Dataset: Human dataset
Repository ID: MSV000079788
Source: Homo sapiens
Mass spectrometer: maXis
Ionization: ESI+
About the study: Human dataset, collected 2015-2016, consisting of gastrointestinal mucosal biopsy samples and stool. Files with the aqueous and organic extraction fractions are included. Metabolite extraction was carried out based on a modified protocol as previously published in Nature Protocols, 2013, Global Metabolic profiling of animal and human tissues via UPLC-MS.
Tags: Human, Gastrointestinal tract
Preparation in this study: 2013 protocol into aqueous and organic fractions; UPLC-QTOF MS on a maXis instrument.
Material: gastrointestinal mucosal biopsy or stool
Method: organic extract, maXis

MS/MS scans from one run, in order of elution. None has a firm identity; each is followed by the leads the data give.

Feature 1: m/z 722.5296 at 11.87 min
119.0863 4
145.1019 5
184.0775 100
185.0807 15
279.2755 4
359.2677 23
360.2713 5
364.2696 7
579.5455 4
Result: Ion formula probably C38H77NO9P+.

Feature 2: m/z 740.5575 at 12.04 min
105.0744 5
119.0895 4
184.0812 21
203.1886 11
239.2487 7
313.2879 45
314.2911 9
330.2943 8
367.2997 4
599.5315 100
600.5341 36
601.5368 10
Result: C42H79NO7P+; most likely C42H78NO7P as [M+H]+. No structure assigned. (p = 0.79).
Assigned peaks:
  313.2879 C23H37+
  367.2997 C26H39O+

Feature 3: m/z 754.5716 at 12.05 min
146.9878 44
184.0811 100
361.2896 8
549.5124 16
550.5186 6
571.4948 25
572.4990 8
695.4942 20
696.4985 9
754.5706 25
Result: Ion formula probably C43H81NO7P+. This scan alone may not settle the call.

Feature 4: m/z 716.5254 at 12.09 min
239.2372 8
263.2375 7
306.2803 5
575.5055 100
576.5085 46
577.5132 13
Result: Composition C39H75NO8P+; not identified further.

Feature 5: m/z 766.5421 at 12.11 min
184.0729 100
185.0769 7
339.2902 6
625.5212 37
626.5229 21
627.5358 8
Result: Ion formula probably C43H77NO8P+. This scan alone may not settle the call. (p = 0.55).
Assigned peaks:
  626.5229 C37H73NO4P+
  627.5358 C41H71O4+

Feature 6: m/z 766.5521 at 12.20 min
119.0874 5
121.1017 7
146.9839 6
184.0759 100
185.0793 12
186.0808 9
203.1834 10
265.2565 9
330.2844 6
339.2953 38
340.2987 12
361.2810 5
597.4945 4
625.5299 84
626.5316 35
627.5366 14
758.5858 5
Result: Ion formula probably C40H81NO10P+. This scan alone may not settle the call. (p = 0.68).
Assigned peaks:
  121.1017 C9H13+
  146.9839 C4H4O4P+
  597.4945 C36H70O4P+
  625.5299 C38H74O4P+

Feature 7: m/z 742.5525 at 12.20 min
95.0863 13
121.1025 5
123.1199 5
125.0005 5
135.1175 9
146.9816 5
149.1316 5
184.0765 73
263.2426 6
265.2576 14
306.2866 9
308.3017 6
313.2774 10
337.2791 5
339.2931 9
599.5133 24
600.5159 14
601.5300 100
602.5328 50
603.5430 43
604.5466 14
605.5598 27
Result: Neutral losses: C2H8NO4P to 601.5300. By mass alone: 95.0863 C7H11+.

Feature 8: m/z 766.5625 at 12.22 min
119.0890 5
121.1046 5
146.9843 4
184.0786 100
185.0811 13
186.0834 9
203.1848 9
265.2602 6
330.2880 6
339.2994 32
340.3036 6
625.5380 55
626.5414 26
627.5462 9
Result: Ion formula probably C40H81NO10P+. This scan alone may not settle the call. Some main peaks are unassigned, so the spectrum may be mixed.

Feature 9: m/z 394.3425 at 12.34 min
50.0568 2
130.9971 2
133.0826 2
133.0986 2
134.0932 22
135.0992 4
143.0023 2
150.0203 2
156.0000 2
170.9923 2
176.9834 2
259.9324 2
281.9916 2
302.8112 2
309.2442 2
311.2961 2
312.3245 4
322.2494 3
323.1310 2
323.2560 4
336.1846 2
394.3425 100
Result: Composition C28H44N+; not identified further. This scan alone may not settle the call.

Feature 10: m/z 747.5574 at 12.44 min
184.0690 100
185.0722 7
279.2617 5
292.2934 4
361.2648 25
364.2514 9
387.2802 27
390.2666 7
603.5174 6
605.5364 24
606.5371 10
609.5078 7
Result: Ion formula probably C40H80N2O8P+. This scan alone may not settle the call.

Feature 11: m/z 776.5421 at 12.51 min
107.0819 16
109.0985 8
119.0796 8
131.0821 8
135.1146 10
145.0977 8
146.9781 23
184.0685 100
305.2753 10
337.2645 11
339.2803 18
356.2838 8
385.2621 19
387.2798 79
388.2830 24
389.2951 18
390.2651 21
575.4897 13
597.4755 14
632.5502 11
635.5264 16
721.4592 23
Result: Ion formula probably C41H79NO10P+. Likely class: Glycerophospholipids. (p = 0.81).
Assigned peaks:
  635.5264 C39H71O6+

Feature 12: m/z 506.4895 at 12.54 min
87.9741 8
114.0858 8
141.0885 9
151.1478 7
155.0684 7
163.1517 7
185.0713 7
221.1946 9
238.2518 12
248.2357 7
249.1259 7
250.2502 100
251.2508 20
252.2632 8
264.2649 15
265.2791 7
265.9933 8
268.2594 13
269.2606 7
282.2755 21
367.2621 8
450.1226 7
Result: Probably Cer 33:1;O2, C33H65NO3, as [M+H-H2O]+. (p = 0.76).
Assigned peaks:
  151.1478 C11H19+
  238.2518 C16H32N+
  248.2357 C17H30N+
  250.2502 C17H32N+
  264.2649 C18H34N+
  282.2755 C18H36NO+

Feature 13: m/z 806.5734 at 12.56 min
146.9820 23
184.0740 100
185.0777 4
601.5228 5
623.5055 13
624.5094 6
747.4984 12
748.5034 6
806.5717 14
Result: C46H81NO8P+; most likely C46H80NO8P as [M+H]+. No structure assigned. This scan alone may not settle the call. (p = 0.84).
Assigned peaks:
  146.9820 C4H4O4P+
  747.4984 C43H72O8P+
  806.5717 C46H81NO8P+ (precursor)

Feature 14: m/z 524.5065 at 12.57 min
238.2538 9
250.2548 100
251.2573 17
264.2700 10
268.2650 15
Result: Ion formula probably C33H66NO3+. This ion alone may not settle the call.

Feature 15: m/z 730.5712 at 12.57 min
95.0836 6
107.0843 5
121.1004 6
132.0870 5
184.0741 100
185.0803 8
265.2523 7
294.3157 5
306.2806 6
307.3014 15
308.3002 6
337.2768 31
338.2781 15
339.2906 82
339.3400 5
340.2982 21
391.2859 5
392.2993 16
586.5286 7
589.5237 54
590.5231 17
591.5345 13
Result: Ion formula probably C41H81NO7P+. Likely class: Glycerophospholipids. (p = 0.87).
Assigned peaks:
  107.0843 C8H11+
  121.1004 C9H13+
  265.2523 C18H33O+
  294.3157 C20H40N+
  340.2982 C24H38N+
  586.5286 C35H73NO3P+
  590.5231 C34H73NO4P+
  591.5345 C38H71O4+

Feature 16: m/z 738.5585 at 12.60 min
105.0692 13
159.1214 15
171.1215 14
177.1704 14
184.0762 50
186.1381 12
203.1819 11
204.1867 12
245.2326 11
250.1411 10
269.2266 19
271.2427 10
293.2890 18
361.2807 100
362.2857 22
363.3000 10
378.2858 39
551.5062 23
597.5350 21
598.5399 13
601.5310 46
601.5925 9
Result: Neutral losses: C2H8NO4P to 597.5350. By mass alone: 105.0692 C8H9+.

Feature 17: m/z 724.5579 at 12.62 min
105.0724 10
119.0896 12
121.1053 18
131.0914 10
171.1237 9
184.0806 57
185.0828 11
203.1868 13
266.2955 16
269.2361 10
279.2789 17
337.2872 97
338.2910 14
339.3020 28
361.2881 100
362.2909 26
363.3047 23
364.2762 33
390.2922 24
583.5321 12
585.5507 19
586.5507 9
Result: Unknown.

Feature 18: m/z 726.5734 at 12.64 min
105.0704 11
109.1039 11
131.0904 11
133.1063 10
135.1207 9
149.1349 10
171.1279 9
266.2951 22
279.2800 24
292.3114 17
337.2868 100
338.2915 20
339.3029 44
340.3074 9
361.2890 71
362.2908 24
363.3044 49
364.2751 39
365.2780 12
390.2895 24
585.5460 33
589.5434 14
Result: By mass alone: 105.0704 C8H9+.

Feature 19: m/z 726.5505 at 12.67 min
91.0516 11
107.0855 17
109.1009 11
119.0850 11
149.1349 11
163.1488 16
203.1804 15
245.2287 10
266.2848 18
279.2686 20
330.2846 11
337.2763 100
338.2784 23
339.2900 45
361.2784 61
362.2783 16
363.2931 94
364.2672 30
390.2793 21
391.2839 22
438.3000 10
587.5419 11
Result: Ion formula probably C41H76NO9+. This scan alone may not settle the call. (p = 0.82).
Assigned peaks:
  107.0855 C8H11+
  109.1009 C8H13+
  119.0850 C9H11+
  266.2848 C18H36N+
  279.2686 C19H35O+
  364.2672 C18H38NO6+
  390.2793 C27H36NO+
  391.2839 C24H39O4+
  438.3000 C21H44NO8+

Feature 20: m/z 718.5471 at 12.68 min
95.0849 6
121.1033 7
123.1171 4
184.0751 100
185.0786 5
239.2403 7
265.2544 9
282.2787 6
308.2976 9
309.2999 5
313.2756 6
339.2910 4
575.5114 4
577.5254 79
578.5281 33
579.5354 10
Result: Neutral losses: C2H8NO4P to 577.5254. By mass alone: 95.0849 C7H11+.

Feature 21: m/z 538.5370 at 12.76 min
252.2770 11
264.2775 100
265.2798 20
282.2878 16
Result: Tentative formulas, best first: C38H68N+ 0.30.

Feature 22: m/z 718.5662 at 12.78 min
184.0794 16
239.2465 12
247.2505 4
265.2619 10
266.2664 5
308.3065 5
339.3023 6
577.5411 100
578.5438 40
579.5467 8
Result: Probably PC O-32:1, C40H80NO7P, as [M+H]+. This scan alone may not settle the call. (p = 0.76).
Assigned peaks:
  339.3023 C25H39+
